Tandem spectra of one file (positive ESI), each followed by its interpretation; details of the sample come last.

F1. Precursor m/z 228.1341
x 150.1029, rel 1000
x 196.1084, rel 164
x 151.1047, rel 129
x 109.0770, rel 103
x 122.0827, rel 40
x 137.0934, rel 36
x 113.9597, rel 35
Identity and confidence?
Tentative composition C10H18N3O3+. Another ion of the same compound would help confirm this. Observed at 44 s.
Peak formulas, by exact mass: 109.0770 C6H9N2+ | 150.1029 C8H12N3+ | 196.1084 C9H14N3O2+

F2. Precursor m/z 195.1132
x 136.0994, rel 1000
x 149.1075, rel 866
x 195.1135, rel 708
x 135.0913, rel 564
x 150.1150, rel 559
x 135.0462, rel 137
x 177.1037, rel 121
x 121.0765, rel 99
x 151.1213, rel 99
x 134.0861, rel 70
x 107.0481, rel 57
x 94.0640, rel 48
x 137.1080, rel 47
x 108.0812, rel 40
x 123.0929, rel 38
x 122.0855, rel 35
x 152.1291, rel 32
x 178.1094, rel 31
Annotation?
Tentative composition C10H15N2O2+. This spectrum alone may not be enough to confirm it. Observed at 151 s.
Peak formulas, by exact mass: 121.0765 C7H9N2+ | 136.0994 C8H12N2+• | 137.1080 C8H13N2+ | 149.1075 C9H13N2+ | 150.1150 C9H14N2+• | 177.1037 C10H13N2O+ | 195.1135 C10H15N2O2+ (precursor)

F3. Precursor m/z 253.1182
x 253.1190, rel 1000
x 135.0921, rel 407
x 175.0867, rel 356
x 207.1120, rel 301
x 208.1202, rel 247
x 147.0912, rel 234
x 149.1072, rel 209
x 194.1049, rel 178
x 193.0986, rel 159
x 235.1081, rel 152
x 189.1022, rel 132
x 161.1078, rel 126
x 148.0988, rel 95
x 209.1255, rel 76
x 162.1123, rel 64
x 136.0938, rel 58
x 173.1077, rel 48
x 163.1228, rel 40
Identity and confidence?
Losses from the precursor: H2O to 235.1081, C2H4O2 to 193.0986, CH2O2 + H2O to 189.1022. Low-mass fragments fit 173.1077 C11H13N2+, 161.1078 C10H13N2+, 135.0921 C8H11N2+. No confident formula. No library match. Observed at 177 s.

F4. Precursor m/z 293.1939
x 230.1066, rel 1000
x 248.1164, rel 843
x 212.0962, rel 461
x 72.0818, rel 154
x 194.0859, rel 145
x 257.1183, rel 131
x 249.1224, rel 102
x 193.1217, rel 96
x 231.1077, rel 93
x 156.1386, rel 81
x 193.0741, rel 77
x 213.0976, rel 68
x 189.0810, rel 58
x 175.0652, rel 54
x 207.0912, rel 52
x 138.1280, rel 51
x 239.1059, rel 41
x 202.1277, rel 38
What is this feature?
Low-mass fragments fit 138.1280 C9H16N+, 72.0818 C4H10N+. No confident formula. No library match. Observed at 244 s.

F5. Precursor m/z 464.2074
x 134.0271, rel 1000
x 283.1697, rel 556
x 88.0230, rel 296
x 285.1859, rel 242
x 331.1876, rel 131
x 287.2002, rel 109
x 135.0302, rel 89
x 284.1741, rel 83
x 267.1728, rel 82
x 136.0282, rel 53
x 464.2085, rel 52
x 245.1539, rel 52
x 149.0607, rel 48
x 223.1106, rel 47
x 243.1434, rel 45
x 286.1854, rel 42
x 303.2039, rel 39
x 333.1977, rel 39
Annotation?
Ranked ion formulas (unconfirmed): C19H34N3O8S+ (84% of fragment height). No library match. Observed at 307 s.

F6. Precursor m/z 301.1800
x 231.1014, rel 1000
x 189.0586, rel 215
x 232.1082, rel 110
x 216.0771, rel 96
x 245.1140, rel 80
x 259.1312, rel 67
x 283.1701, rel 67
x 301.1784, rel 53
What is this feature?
Tentative composition C19H25O3+. This spectrum alone may not be enough to confirm it. Observed at 368 s.

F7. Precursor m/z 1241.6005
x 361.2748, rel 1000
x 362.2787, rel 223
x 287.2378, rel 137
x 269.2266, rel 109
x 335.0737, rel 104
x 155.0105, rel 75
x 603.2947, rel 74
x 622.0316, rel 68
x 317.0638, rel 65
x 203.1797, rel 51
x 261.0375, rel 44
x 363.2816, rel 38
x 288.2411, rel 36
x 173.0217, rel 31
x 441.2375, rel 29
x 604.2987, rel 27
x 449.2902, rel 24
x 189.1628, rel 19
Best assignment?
Tentative composition C58H99O24P2+. Observed at 393 s.
Peak formulas, by exact mass: 155.0105 C3H8O5P+ | 203.1797 C15H23+ | 261.0375 C6H14O9P+ | 269.2266 C20H29+ | 287.2378 C20H31O+ | 317.0638 C9H18O10P+ | 361.2748 C23H37O3+

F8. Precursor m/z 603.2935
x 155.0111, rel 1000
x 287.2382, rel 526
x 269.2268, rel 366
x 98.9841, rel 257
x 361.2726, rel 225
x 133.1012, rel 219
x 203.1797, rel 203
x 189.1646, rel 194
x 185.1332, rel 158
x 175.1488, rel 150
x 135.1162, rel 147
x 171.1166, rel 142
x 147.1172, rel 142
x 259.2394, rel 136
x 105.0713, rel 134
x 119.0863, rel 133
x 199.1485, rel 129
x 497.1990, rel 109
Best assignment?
Tentative composition C29H48O11P+. Observed at 394 s.
Peak formulas, by exact mass: 98.9841 H4O4P+ | 105.0713 C8H9+ | 119.0863 C9H11+ | 133.1012 C10H13+ | 147.1172 C11H15+ | 155.0111 C3H8O5P+ | 175.1488 C13H19+ | 185.1332 C14H17+ | 189.1646 C14H21+ | 199.1485 C15H19+ | 203.1797 C15H23+ | 269.2268 C20H29+ | 287.2382 C20H31O+

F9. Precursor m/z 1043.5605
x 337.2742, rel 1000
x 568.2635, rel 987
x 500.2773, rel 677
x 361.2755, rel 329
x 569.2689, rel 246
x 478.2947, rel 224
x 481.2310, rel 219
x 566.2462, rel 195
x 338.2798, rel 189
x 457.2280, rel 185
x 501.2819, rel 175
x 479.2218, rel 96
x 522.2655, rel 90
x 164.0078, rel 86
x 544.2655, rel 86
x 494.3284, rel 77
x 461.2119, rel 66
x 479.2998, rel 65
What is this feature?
A weak lead: LPS 18:2, C24H44NO9P, [2M+H]+. Another ion of the same compound would help confirm this. Observed at 399 s.
Peak formulas, by exact mass: 337.2742 C21H37O3+ | 361.2755 C23H37O3+ | 478.2947 C23H45NO7P+

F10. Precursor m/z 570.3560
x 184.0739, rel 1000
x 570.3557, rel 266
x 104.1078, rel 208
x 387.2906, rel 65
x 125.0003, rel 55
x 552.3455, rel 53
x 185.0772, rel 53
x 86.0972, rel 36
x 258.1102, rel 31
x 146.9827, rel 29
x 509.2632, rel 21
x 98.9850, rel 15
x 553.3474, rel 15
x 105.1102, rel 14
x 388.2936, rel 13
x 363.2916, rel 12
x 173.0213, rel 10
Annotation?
Likely the lipid LPC 22:5 (C30H52NO7P, [M+H]+). Observed at 418 s.
Peak formulas, by exact mass: 104.1078 C5H14NO+ | 125.0003 C2H6O4P+ | 184.0739 C5H15NO4P+ | 387.2906 C25H39O3+ | 552.3455 C30H51NO6P+ | 570.3557 C30H53NO7P+ (precursor)

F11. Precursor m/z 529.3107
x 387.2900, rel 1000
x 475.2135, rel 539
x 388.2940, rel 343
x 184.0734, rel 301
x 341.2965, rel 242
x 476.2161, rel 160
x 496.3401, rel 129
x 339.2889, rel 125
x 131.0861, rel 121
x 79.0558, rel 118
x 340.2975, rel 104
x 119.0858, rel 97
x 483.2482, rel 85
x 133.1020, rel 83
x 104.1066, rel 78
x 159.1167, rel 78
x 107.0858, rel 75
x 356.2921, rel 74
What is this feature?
Tentative composition C27H47NO7P+. What was isolated is the M+1 isotope of that ion. Observed at 420 s.

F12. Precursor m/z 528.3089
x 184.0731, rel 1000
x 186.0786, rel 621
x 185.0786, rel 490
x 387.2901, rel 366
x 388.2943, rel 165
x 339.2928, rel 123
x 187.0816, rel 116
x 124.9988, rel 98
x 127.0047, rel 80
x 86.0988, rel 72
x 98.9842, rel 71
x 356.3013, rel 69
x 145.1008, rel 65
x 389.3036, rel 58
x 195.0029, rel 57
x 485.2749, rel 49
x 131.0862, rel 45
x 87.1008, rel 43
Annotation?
Tentative composition C27H47NO7P+. Likely class: Glycerophospholipids. This scan alone may not settle the call. Observed at 425 s.
Peak formulas, by exact mass: 98.9842 H4O4P+ | 131.0862 C10H11+ | 184.0731 C9H12O4+• | 339.2928 C24H37N+• | 387.2901 C25H39O3+

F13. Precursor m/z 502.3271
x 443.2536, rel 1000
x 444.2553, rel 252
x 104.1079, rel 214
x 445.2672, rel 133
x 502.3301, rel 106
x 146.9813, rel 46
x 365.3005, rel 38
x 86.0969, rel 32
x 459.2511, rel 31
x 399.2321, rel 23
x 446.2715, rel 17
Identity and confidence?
Ion formula C24H50NNaO6P+; adduct and structure open. Observed at 433 s.

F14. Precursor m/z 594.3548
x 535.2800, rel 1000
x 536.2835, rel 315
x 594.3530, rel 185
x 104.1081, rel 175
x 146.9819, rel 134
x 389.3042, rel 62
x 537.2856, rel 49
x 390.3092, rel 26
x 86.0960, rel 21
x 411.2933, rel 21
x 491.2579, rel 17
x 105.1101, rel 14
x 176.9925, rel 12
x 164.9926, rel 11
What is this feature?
A weak lead: LPC 22:4, C30H54NO7P, [M+Na]+. Observed at 436 s.
Peak formulas, by exact mass: 104.1081 C5H14NO+ | 146.9819 C2H5NaO4P+ | 389.3042 C23H42NaO3+ | 535.2800 C27H45NaO7P+ | 594.3530 C30H54NNaO7P+ (precursor)

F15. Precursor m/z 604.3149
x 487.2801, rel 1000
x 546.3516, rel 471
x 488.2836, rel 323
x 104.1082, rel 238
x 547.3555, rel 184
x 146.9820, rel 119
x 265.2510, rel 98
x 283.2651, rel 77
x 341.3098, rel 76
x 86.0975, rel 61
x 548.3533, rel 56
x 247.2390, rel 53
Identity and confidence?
Low-mass fragments fit 104.1082 C5H14NO+, 86.0975 C5H12N+. Possible markers: 104.1082 (choline). No confident formula. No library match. Observed at 459 s.

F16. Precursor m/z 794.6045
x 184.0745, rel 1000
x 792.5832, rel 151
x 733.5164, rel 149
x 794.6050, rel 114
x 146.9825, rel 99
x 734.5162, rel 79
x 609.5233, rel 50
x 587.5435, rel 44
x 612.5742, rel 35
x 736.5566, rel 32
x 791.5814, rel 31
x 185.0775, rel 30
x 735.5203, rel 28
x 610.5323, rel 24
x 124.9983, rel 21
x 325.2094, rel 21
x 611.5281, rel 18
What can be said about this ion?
Tentative composition C46H85NO7P+. Likely class: Glycerophospholipids. Observed at 512 s.
Peak formulas, by exact mass: 184.0745 C5H15NO4P+ | 587.5435 C39H71O3+ | 609.5233 C34H74O6P+ | 794.6050 C46H85NO7P+ (precursor)

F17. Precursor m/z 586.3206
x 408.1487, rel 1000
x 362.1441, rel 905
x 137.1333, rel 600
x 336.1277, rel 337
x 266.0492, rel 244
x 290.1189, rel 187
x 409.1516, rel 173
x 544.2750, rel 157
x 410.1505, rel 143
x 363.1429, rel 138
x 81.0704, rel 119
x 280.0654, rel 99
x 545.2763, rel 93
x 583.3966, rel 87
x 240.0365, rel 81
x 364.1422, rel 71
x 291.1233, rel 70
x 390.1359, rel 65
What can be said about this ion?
Tentative composition C27H49NNaO11+. Another ion of the same compound would help confirm this. Observed at 527 s.
Peak formulas, by exact mass: 81.0704 C6H9+ | 137.1333 C10H17+ | 240.0365 C6H10NO9+ | 266.0492 C6H13NNaO9+ | 280.0654 C7H15NNaO9+ | 290.1189 C19H16NO2+ | 336.1277 C11H23NNaO9+ | 362.1441 C13H25NNaO9+ | 408.1487 C14H27NNaO11+ | 544.2750 C24H43NNaO11+

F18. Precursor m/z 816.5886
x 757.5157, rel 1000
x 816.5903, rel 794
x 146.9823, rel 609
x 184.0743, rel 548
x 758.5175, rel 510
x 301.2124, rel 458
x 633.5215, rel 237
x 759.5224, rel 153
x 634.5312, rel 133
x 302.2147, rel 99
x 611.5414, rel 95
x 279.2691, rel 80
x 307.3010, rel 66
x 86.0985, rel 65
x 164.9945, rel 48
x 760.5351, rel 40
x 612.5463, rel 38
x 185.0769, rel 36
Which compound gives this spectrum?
Tentative composition C46H84NNaO7P+. Likely class: Glycerophospholipids. Observed at 533 s.
Peak formulas, by exact mass: 146.9823 C2H5NaO4P+ | 279.2691 C19H35O+ | 307.3010 C21H39O+ | 634.5312 C37H74NNaO3P+ | 757.5157 C43H75NaO7P+ | 816.5903 C46H84NNaO7P+ (precursor)

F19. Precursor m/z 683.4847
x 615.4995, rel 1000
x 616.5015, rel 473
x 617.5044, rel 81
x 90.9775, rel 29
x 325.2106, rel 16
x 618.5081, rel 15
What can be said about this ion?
Ranked ion formulas (unconfirmed): C39H72O5PS+ (88% of fragment height). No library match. Observed at 715 s.

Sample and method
Source given for the study: food metagenome
MS platform: maXis
Sample metadata: extract: ethanol; method: C18 RP-UHPLC, Bruker maXis Impact Q-TOF, positive mode LC-MS/MS; material: food and beverage
Dataset: Global Foodomics dataset 3500
